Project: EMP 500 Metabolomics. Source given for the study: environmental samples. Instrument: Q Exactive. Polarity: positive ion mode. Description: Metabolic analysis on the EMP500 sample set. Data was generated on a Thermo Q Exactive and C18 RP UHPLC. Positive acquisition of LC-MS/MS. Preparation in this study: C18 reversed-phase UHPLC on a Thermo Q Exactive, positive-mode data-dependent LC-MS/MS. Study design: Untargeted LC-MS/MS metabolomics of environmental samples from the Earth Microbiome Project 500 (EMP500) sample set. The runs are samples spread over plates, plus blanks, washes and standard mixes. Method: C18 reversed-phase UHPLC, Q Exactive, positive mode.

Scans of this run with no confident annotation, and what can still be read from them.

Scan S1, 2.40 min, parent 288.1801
56.0500 92 C3H6N+
57.0704 36
58.0656 223 C3H8N+
67.0546 39
72.0811 449 C4H10N+
74.0604 519 C3H8NO+
81.0701 227 C6H9+
83.0732 42
95.0856 37
100.0758 999 C5H10NO+
115.0391 180 C5H7O3+ (*C(=O)CCC(=O)OC)
123.1169 736 C9H15+
124.1200 35
133.0496 50 C5H9O4+ (*OC(=O)CCC(=O)OC)
156.1386 392 C9H18NO+ (*C1CC(C)(C)N(O)C(C)(C)C1)
184.1698 309 C11H22NO+
185.1731 69
ID: Likely COC(=O)CCC(=O)OC1CC(C)(C)N(O)C(C)(C)C1 (C14H25NO5, [M+H]+).
Structure candidates for C14H25NO5 [M+H]+, most likely first: COC(=O)CCC(=O)OC1CC(C)(C)N(O)C(C)(C)C1 0.73; not listed 0.27

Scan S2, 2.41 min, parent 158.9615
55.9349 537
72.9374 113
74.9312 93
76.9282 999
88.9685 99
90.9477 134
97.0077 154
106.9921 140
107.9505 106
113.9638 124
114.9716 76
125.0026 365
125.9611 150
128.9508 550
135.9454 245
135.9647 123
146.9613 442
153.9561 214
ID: Likely inorganic or metal-containing ion.

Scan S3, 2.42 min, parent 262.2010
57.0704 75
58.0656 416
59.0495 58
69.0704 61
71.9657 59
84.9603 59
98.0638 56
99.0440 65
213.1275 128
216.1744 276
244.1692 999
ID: Best ion formula, uncertain: C13H28NO4+. This ion alone may not settle the call.

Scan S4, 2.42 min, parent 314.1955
58.0656 277 C3H8N+
80.9480 198
82.9451 149
115.0392 272 C5H7O3+
124.0393 600 C6H6NO2+
133.0651 271 C9H9O+
135.0803 146 C9H11O+
156.0656 755 C7H10NO3+
174.0757 188 C7H12NO4+
200.8145 141
200.9054 134
216.1234 999 C10H18NO4+ (loss of C6H10O)
296.1287 493
296.1648 632
ID: Best ion formula, uncertain: C16H28NO5+. This scan alone may not settle the call.

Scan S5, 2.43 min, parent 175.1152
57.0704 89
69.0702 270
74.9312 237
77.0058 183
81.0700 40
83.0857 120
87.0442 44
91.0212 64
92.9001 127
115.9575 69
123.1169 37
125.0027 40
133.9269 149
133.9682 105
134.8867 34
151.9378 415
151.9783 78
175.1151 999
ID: Best ion formula, uncertain: C9H19OS+.

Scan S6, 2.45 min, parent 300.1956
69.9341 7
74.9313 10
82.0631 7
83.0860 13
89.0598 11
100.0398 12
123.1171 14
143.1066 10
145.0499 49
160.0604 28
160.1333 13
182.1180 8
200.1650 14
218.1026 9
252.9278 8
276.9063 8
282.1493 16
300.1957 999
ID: Best ion formula, uncertain: C19H26NO2+. This scan alone may not settle the call.

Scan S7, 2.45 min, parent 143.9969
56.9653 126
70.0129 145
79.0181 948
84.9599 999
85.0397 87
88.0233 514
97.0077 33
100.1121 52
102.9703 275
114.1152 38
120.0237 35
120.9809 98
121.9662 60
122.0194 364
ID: By mass alone: 79.0181 C5H3O+.

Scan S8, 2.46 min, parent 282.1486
59.0495 8 C3H7O+
69.0702 8 C5H9+
74.9310 15
87.0442 7 C4H7O2+
89.0598 9
133.0649 7 C9H9O+
133.9683 12
135.0798 10 C9H11O+
151.9781 7
165.0895 9
223.1311 50
224.0839 7
236.1424 8 C17H18N+ (loss of CH2O2)
250.1228 27 C17H16NO+ (loss of CH4O)
254.8360 27
264.1385 76 C18H18NO+ (loss of H2O)
265.1344 27
282.1488 999 C18H20NO2+ (precursor)
ID: Best ion formula, uncertain: C18H20NO2+.

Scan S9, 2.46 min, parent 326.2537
57.0340 96 C3H5O+
59.0496 999 C3H7O+
117.0911 378 C6H13O2+
175.1329 111 C9H19O3+
233.1754 30
309.2267 142 C15H33O6+ (loss of NH3)
ID: Likely PPG (5), CC(O)COC(C)COC(C)COC(C)COC(C)CO (C15H32O6, [M+NH4]+). Class: Organooxygen compounds.
Structure candidates for C15H32O6 [M+NH4]+, most likely first: PPG (5), CC(O)COC(C)COC(C)COC(C)COC(C)CO 0.71; OCCCOCCCOCCCOCCCOCCCO 0.09; CC(O)COCC(C)OC(C)COCC(C)OC(C)CO 0.03; not listed 0.17

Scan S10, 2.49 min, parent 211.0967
105.0336 590 C7H5O+
149.0599 999 C9H9O2+ (loss of C2H6O2)
150.0633 43
ID: Tentatively 2-(2-Hydroxyethoxy)ethyl benzoate, O=C(OCCOCCO)c1ccccc1 (C11H14O4, [M+H]+). Class: Benzene and substituted derivatives.
Structure candidates for C11H14O4 [M+H]+, most likely first: 2-(2-Hydroxyethoxy)ethyl benzoate, O=C(OCCOCCO)c1ccccc1 0.68; not listed 0.32

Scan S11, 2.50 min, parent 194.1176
56.9653 43
58.0656 173 C3H8N+
72.0811 72 C4H10N+
89.0599 21
97.9913 41
105.0334 26 C7H5O+ (loss of C4H11NO)
107.0490 24 C7H7O+ (loss of C4H9NO)
116.0021 17
135.0441 553 C8H7O2+ (loss of C3H9N)
136.0483 23
136.0701 98
138.0673 35
145.0754 89
150.0773 27
177.0435 17
194.1176 999 C11H16NO2+ (precursor)
ID: C11H16NO2+; most likely C11H16NO2 as [M]+. No structure assigned.
Structure candidates for C11H16NO2 [M]+, most likely first: (4-carboxyphenyl)methyl-trimethylazanium, C[N+](C)(C)Cc1ccc(C(=O)O)cc1 0.57; (3-carboxyphenyl)methyl-trimethylazanium, C[N+](C)(C)Cc1cccc(C(=O)O)c1 0.06; not listed 0.37

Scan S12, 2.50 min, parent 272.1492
72.0810 320 C4H10N+
81.0702 30
88.0762 114 C4H10NO+
89.0794 31
90.0919 95 C4H12NO+
115.0756 30
140.1071 999 C8H14NO+
141.1110 88
210.1862 95
211.1888 454
212.1929 96
228.2157 80
240.1040 30
240.1391 39
254.1181 33
254.1553 39
ID: Best ion formula, uncertain: C13H22NO5+.

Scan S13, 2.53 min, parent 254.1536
72.0813 33 C4H10N+
84.9601 6
87.0444 6
95.0859 13 C7H11+
230.8820 18
236.1085 6
239.1304 14 C16H17NO+•
248.8925 5
254.1549 999 C17H20NO+ (precursor)
ID: Best ion formula, uncertain: C17H20NO+.

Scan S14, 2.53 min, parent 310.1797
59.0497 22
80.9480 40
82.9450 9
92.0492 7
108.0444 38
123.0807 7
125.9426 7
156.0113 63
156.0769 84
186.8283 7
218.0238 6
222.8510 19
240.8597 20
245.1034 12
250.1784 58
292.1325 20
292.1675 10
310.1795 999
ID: Composition C18H25NNaO2+; not identified further. This ion alone may not settle the call.

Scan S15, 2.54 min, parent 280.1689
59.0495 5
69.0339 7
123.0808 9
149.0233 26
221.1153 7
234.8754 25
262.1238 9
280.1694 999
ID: Best ion formula, uncertain: C19H22NO+. This scan alone may not settle the call.

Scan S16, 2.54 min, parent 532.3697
52.0767 39
59.0497 262 C3H7O+
71.9289 42
80.9481 73
81.0701 43 C6H9+
83.0495 83 C5H7O+
87.0443 51 C4H7O2+
89.0598 999 C4H9O2+
103.0756 187 C5H11O2+
133.0861 765 C6H13O3+
147.1018 85 C7H15O3+
177.1125 57 C8H17O4+
191.1272 50 C9H19O4+
229.8603 41
356.1703 99
445.4740 50
457.0701 54
497.1012 57
ID: C24H54NO11+; most likely C24H50O11 as [M+NH4]+. No structure assigned. Class: Organooxygen compounds.
Structure candidates for C24H50O11 [M+NH4]+, most likely first: COCCOCCOCCOCCOCCOCCOCCOCCOCCOCCOC(C)C 0.17; not listed 0.83

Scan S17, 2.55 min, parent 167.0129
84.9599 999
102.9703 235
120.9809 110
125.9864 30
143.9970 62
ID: Likely calcium adduct ion: CaC5H7N2O2+.

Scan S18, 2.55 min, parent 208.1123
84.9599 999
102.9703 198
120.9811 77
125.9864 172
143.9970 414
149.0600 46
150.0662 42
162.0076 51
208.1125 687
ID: Best ion formula, uncertain: C15H14N+. This scan alone may not settle the call. Some main peaks are unassigned, so the spectrum may be mixed.

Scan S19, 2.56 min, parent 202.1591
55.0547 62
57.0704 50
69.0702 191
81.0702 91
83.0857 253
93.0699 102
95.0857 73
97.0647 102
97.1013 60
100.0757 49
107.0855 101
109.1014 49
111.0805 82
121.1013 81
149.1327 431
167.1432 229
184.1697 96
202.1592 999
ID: By mass alone: 149.1327 C11H17+, 121.1013 C9H13+, 109.1014 C8H13+, 107.0855 C8H11+, 97.1013 C7H13+, 95.0857 C7H11+, 93.0699 C7H9+, 83.0857 C6H11+, 81.0702 C6H9+, 69.0702 C5H9+, 57.0704 C4H9+, 55.0547 C4H7+.

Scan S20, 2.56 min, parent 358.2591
62.0605 42 C2H8NO+
81.0701 57 C6H9+
101.0234 50 C4H5O3+
102.0914 999 C5H12NO+
123.1168 172 C9H15+
128.1071 43 C7H14NO+
358.2597 349 C19H36NO5+ (precursor)
ID: Best ion formula, uncertain: C19H36NO5+.
Structure candidates for C19H35NO5 [M+H]+, most likely first: CCCCOC(=O)CCC(=O)OC1CC(C)(C)N(CCO)C(C)(C)C1 (in silico) 0.12; not listed 0.88

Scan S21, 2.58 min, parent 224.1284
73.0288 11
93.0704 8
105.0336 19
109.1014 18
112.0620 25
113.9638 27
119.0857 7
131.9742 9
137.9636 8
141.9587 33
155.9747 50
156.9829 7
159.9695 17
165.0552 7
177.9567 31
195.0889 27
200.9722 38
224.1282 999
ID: Composition C12H18NO3+; not identified further. This scan alone may not settle the call.

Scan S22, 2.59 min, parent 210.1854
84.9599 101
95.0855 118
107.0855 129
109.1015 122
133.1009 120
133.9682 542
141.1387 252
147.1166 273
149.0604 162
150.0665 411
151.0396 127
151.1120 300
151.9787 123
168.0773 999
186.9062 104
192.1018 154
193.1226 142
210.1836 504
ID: Best ion formula, uncertain: C13H24NO+.

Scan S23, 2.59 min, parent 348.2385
80.9480 312
96.0205 265 C5H4O2+•
99.0810 305 C6H11O+
101.0597 351 C5H9O2+
113.0598 484 C6H9O2+
123.0807 450 C8H11O+
139.1114 396 C9H15O+
250.7532 242
285.1674 250
330.1505 999
348.2426 973 C17H34NO6+ (precursor)
ID: Best ion formula, uncertain: C17H34NO6+. This ion alone may not settle the call.

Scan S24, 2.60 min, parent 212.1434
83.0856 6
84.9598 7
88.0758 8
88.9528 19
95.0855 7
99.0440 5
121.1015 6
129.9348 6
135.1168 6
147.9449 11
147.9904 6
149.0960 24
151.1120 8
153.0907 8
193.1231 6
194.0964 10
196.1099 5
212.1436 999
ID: Composition C15H18N+; not identified further. This scan alone may not settle the call.

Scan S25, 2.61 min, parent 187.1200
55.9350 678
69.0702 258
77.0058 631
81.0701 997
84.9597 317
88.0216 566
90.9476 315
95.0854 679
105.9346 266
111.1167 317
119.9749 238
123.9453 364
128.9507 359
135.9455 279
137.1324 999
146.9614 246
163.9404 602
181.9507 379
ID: By mass alone: 111.1167 C8H15+, 95.0854 C7H11+, 81.0701 C6H9+, 69.0702 C5H9+.
